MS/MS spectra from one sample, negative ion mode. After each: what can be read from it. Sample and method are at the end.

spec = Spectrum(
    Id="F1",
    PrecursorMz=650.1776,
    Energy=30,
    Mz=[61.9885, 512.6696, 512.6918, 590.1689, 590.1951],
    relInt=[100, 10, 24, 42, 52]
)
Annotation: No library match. Tentative formulas, best first: C33H33NO11P-, score 0.26; C40H28NO8-, score 0.23. It comes off at 5.5 min.

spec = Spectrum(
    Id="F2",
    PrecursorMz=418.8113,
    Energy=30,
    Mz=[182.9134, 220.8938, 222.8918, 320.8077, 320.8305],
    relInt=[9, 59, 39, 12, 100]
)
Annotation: Likely inorganic or metal-containing ion. A better scan would help confirm this. Confidence 0.77. It comes off at 5.5 min.

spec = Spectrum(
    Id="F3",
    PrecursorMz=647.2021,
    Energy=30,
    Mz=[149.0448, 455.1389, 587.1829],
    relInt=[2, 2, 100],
    assignment=["", "", "C22H35O18- (C2H4O2 lost)"]
)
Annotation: Likely formula C22H36O18 ([M+CH3COO]-, ion C24H39O20-). Class: Organooxygen compounds. This ion alone may not settle the call. Confidence 0.79. It comes off at 5.6 min.

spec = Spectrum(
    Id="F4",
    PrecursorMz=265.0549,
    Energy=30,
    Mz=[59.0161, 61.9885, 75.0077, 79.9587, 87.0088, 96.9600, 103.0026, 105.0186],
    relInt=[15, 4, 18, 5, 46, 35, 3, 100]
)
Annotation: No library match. Tentative formulas, best first: C13H13O4S-, score 0.36. Fragments with one fitting formula: 105.0186 C3H5O4-, 87.0088 C3H3O3-, 75.0077 C2H3O3-. It comes off at 5.6 min.

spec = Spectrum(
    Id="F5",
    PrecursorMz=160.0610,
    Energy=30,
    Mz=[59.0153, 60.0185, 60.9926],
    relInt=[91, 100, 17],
    assignment=["C2H3O2- (C4H7NO2 lost)", "", "CHO3- (C5H9NO lost)"]
)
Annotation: Tentative composition C6H10NO4-. Confidence 0.60. The spectrum may be mixed. It comes off at 5.6 min.

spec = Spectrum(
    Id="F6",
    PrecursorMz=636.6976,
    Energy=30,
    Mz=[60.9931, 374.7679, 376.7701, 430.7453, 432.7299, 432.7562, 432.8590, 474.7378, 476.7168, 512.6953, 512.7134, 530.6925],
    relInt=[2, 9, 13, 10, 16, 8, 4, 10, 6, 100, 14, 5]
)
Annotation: Likely inorganic or metal-containing ion. A better scan would help confirm this. Confidence 0.73. It comes off at 5.5 min.

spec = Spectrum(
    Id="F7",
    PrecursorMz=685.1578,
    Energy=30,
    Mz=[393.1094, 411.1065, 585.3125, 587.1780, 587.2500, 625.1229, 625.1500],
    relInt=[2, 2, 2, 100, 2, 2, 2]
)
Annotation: Tentative composition C29H33O19-. This ion alone may not settle the call. Some main peaks are unassigned, so the spectrum may be mixed. It comes off at 5.5 min.

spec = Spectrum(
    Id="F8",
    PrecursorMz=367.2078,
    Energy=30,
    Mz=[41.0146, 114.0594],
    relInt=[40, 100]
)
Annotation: Tentative composition C16H27N6O4-. A better scan would help confirm this. Some main peaks are unassigned, so the spectrum may be mixed. It comes off at 5.5 min.

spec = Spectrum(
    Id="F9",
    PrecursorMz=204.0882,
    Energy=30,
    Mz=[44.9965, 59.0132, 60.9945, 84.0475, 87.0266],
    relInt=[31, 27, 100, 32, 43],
    assignment=["CHO2- (C7H13NO3 lost)", "C2H3O2- (C6H11NO3 lost)", "CHO3- (C7H13NO2 lost)", "", ""]
)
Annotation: Tentative composition C8H14NO5-. A better scan would help confirm this. Confidence 0.86. It comes off at 5.6 min.

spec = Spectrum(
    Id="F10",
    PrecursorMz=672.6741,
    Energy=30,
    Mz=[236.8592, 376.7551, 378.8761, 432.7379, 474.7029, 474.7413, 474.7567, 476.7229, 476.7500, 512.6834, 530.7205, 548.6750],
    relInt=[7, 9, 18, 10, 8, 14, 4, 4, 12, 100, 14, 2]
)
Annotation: Likely inorganic or metal-containing ion. A better scan would help confirm this. Confidence 0.76. It comes off at 5.5 min.

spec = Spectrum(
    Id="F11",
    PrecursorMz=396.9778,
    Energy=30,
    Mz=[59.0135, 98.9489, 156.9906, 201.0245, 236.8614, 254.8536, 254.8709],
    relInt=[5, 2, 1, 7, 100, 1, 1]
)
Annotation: Likely inorganic or metal-containing ion. Confidence 0.80. The spectrum may be mixed. It comes off at 5.5 min.

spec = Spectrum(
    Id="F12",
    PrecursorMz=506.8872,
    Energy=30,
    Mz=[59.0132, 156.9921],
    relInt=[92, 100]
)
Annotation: Reads as salt cluster ion (C4H6O13F6P2Na3-). Confidence 0.78. It comes off at 5.5 min.

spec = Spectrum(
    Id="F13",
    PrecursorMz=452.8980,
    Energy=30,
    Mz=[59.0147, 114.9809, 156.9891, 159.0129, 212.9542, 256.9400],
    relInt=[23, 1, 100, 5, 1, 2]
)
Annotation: Reads as salt cluster ion (C4H6N2O15Na4K-). Confidence 0.90. The spectrum may be mixed. It comes off at 5.5 min.

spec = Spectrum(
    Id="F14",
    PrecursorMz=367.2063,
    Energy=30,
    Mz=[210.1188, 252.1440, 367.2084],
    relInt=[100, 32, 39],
    assignment=["C5H16N5O4- (C11H11N lost)", "C11H18N5O2- (C5H9NO2 lost)", "C16H27N6O4- (precursor)"]
)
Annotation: Tentative composition C16H27N6O4-. A better scan would help confirm this. Confidence 0.69. It comes off at 5.5 min.
Candidates for C16H28N6O4 [M-H]-, with the chance of each: Pro-Arg-Pro, N=C(N)NCCCC(NC(=O)C1CCCN1)C(=O)N1CCCC1C(=O)O: 0.10; H-arg-pro-pro-oh sulfate salt, NC(N)=NCCCC(N)C(=O)N1CCCC1C(=O)N1CCCC1C(=O)O: 0.05; none of these: 0.85

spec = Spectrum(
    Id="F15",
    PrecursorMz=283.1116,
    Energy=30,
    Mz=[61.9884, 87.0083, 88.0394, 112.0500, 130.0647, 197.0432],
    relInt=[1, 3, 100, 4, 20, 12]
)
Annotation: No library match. Tentative formulas, best first: C13H19N2O3S-, score 0.62; C9H19N2O8-, score 0.13. The first would be C13H20N2O3S as [M-H]-. If C13H19N2O3S-: peaks explained: 130.0647 C9H8N-, 88.0394 C3H6NO2-. It comes off at 5.6 min.

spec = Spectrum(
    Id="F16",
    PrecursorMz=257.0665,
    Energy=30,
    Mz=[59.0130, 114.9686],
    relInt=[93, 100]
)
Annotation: Tentative composition C11H13O7-. Some main peaks are unassigned, so the spectrum may be mixed. It comes off at 5.6 min.

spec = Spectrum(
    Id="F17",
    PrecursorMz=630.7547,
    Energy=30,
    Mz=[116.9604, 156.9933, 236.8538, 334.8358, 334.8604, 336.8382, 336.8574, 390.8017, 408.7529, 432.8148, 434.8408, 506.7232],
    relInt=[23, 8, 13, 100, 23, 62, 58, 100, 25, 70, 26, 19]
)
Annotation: Likely inorganic or metal-containing ion. Confidence 0.80. It comes off at 5.5 min.

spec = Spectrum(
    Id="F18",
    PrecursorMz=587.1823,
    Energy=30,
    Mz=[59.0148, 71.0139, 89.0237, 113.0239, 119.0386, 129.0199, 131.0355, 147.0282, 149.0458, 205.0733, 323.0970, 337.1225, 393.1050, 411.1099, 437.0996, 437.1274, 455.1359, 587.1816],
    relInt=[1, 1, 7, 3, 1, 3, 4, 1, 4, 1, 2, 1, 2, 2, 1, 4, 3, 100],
    assignment=["C2H3O2-", "C3H3O2-", "C3H5O3-", "C5H5O3-", "", "C5H5O4-", "C5H7O4-", "C5H7O5-", "C5H9O5-", "C8H13O6-", "C12H19O10-", "", "C15H21O12- (C7H14O6 lost)", "C15H23O13- (C7H12O5 lost)", "", "C17H25O13- (C5H10O5 lost)", "C17H27O14- (C5H8O4 lost)", "C22H35O18- (precursor)"]
)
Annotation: Likely formula C22H36O18 ([M-H]-, ion C22H35O18-). Class: Organooxygen compounds. Confidence 0.85. It comes off at 5.5 min.

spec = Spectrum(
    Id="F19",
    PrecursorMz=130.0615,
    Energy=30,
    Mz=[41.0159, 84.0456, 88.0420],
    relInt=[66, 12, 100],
    assignment=["", "", "C3H6NO2- (CH2N2 lost)"]
)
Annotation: Composition C4H8N3O2-; not identified further. Confidence 0.92. It comes off at 5.6 min.

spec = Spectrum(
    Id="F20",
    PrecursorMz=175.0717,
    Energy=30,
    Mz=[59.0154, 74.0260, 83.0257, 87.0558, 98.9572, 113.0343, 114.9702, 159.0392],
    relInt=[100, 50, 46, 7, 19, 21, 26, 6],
    assignment=["C2H3O2- (C4H8N2O2 lost)", "C2H4NO2- (C4H7NO2 lost)", "C3H3N2O- (C3H8O3 lost)", "C3H7N2O- (C3H4O3 lost)", "", "C4H5N2O2- (C2H6O2 lost)", "", "C5H7N2O4- (CH4 lost)"]
)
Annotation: Likely formula C6H12N2O4 ([M-H]-, ion C6H11N2O4-). Confidence 0.86. The spectrum may be mixed. It comes off at 5.5 min.

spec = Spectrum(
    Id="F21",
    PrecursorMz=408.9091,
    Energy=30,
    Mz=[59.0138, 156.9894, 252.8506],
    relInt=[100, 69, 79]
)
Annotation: Reads as salt cluster ion (C5H8O14SNa2K-). Confidence 0.80. It comes off at 5.5 min.

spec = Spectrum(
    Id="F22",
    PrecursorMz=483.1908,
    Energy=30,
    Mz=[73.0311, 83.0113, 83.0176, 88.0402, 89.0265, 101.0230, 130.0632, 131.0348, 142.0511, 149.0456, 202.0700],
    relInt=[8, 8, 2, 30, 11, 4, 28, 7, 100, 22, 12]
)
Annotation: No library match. Formula: undetermined. Fragments with one fitting formula: 88.0402 C3H6NO2-, 73.0311 C3H5O2-. It comes off at 5.6 min.

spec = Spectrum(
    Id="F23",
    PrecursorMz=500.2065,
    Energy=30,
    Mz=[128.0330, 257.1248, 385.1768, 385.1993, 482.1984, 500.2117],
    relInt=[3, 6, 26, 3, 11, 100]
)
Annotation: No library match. Formula: undetermined. Neutral losses: H2O to 482.1984. It comes off at 5.6 min.

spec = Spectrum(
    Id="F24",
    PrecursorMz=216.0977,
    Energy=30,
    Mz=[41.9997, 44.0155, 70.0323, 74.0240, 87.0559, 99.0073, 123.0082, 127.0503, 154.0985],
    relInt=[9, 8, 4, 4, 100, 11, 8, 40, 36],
    assignment=["CNO- (C7H14N2O3 lost)", "CH2NO- (C7H12N2O3 lost)", "", "C2H4NO2- (C6H10N2O2 lost)", "C3H7N2O- (C5H7NO3 lost)", "", "", "C5H7N2O2- (C3H7NO2 lost)", "C7H12N3O- (CH2O3 lost)"]
)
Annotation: Tentatively Alanyl-l-glutamine, CC(N)C(=O)NC(CCC(N)=O)C(=O)O or a related isomer (C8H15N3O4, [M-H]-). Class: Carboxylic acids and derivatives. Confidence 0.66. It comes off at 5.6 min.
Candidates for C8H15N3O4 [M-H]-, with the chance of each: Alanyl-l-glutamine, CC(N)C(=O)NC(CCC(N)=O)C(=O)O: 0.66; none of these: 0.34

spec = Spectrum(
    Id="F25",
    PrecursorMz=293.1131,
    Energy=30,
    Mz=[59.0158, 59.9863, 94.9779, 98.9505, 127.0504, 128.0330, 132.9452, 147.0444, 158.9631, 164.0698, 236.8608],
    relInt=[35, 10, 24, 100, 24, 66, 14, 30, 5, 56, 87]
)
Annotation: Composition C14H17N2O5-; not identified further. Some main peaks are unassigned, so the spectrum may be mixed. The spectrum may be mixed. It comes off at 5.5 min.

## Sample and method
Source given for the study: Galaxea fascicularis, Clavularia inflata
Instrument: ABI Sciex 6600 TripleTOF
Sample: material: whole coral holobiont; treatment: heat stress (33 °C); method: HILIC, negative mode; time: 72 h; chromatography: HILIC; ACQUITY UPLC BEH Amide (100 x 2.1mm,1.7um)
Dataset: Lineage-Specific Thermal Tolerance Mechanisms in Stony and Soft Corals: Insights from Photophysiology and Metabolomics
Accession: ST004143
